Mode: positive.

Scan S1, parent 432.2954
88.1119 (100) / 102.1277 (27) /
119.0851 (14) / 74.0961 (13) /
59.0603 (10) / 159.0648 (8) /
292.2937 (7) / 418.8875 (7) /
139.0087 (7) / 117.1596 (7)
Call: Tentative composition C22H42NO7+. Retention time: 1188 s. Collision energy 30.
Annotated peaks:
159.0648 = C7H11O4+
119.0851 = C9H11+
102.1277 = C6H16N+
88.1119 = C5H14N+
74.0961 = C4H12N+
Chance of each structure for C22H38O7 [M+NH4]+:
Ascorbyl palmitate, CCCCCCCCCCCCCCCC(=O)OCC(O)C1OC(=O)C(O)=C1O: 0.14
none of these: 0.86

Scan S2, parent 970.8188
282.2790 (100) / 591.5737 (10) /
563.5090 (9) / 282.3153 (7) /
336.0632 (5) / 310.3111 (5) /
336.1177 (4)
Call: [M+H]+ of C57H112NO8P; a weak lead is CCCCC=CCCCCCCCC(=O)OC(COCCCCCCCCCCCCCCCCCCCCCC)COP(=O)(O)OCCNC(=O)CCCCCCCCCCCCCCC or something close to it. Class: Glycerophospholipids. Retention time: 1188 s. Collision energy 30.
Annotated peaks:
282.3153 = C19H40N+
282.2790 = C18H36NO+

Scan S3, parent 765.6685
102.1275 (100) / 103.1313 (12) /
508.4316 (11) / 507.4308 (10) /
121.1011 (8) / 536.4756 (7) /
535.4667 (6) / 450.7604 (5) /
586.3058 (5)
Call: Fragments with one fitting formula: 121.1011 C9H13+, 102.1275 C6H16N+. The spectrum may be mixed. Retention time: 1188 s. Collision energy 30.

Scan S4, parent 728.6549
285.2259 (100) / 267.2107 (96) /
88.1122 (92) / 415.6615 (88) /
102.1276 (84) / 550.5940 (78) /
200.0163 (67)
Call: Tentative composition C47H86NO4+. Retention time: 1188 s. Collision energy 30.

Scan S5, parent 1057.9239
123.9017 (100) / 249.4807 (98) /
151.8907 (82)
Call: Tentative composition C62H126N2O8P+. This scan alone may not settle the call. Much of the strong signal is not assigned to this ion. Retention time: 1189 s. Collision energy 30.

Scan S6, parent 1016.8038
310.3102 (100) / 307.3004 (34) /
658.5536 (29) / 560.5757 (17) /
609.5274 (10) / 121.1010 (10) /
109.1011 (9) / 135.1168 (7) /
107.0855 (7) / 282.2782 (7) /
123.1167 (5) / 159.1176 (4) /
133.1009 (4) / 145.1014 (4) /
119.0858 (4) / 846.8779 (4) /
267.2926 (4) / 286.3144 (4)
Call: Tentative composition C61H111NO8P+. Retention time: 1189 s. Collision energy 30.
Annotated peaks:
658.5536 = C38H77NO5P+
560.5757 = C38H74NO+
310.3102 = C20H40NO+
282.2782 = C18H36NO+
159.1176 = C12H15+
145.1014 = C11H13+
135.1168 = C10H15+
133.1009 = C10H13+
123.1167 = C9H15+
121.1010 = C9H13+
109.1011 = C8H13+
107.0855 = C8H11+
Chance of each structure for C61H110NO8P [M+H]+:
CCC=CCC=CCC=CCC=CCC=CCCCC(=O)OC(COCCCCCCCCCCCCC=CCCCC)COP(=O)(O)OCCNC(=O)CCCCCCCCCCCCCCCCC: 0.18
CCC=CCC=CCC=CCC=CCC=CCC=CCCC(=O)OC(COCCCCCCCCCCCCCCCC)COP(=O)(O)OCCNC(=O)CCCCCCCCCCCCCCCCC: 0.04
none of these: 0.78

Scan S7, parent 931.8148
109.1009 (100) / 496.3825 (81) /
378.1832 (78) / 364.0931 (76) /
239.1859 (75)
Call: The ion is C58H108NO7+. The selected precursor is its M+1 isotope peak. The spectrum may be mixed. Retention time: 1188 s. Collision energy 30.

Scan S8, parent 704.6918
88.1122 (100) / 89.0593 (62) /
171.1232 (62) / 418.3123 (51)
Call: Tentative composition C46H90NO3+. This scan alone may not settle the call. Retention time: 1188 s. Collision energy 30.
Annotated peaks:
88.1122 = C5H14N+

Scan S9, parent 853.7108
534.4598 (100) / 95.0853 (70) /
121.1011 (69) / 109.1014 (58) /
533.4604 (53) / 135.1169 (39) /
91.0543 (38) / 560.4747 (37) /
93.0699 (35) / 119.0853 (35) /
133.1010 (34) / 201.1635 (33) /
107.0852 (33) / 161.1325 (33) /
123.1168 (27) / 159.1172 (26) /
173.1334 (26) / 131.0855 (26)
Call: Tentative composition C54H94NO6+. The selected precursor is its M+1 isotope peak. Retention time: 1188 s. Collision energy 30.

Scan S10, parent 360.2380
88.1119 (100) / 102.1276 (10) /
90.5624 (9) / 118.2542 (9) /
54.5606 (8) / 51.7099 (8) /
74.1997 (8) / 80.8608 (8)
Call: Tentative composition C18H34NO6+. Retention time: 1188 s. Collision energy 30.
Annotated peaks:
102.1276 = C6H16N+
88.1119 = C5H14N+

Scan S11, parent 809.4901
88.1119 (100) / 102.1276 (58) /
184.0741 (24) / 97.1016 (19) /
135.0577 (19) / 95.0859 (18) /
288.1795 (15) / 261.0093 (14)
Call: Fragments with one fitting formula: 102.1276 C6H16N+, 88.1119 C5H14N+. Retention time: 1189 s. Collision energy 30.

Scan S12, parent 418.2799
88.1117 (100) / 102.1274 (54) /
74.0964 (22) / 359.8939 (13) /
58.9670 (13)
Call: Tentative composition C21H40NO7+. Retention time: 1189 s. Collision energy 30.
Annotated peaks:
102.1274 = C6H16N+
88.1117 = C5H14N+
74.0964 = C4H12N+

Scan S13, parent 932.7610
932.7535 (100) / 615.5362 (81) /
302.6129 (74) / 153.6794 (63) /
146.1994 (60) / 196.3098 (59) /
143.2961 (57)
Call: Tentative composition C60H100NO6+. The selected precursor is its M+2 isotope peak. Retention time: 1188 s. Collision energy 30.

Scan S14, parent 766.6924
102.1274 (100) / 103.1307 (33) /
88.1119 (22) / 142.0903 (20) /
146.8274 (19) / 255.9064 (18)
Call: Tentative composition C47H92NO6+. This scan alone may not settle the call. Retention time: 1188 s. Collision energy 30.

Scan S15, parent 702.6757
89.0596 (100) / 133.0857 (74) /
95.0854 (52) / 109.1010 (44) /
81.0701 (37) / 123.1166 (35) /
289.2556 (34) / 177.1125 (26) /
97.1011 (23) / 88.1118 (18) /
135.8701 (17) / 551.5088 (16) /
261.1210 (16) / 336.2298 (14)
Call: Fragments with one fitting formula: 133.0857 C6H13O3+, 123.1166 C9H15+, 109.1010 C8H13+, 97.1011 C7H13+, 95.0854 C7H11+, 89.0596 C4H9O2+, 88.1118 C5H14N+, 81.0701 C6H9+. Possible markers: 133.0857 (polyethylene glycol unit), 89.0596 (polyethylene glycol unit). Retention time: 1189 s. Collision energy 30.

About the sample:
MS platform: Thermo Orbitrap ID-X Tribrid
Study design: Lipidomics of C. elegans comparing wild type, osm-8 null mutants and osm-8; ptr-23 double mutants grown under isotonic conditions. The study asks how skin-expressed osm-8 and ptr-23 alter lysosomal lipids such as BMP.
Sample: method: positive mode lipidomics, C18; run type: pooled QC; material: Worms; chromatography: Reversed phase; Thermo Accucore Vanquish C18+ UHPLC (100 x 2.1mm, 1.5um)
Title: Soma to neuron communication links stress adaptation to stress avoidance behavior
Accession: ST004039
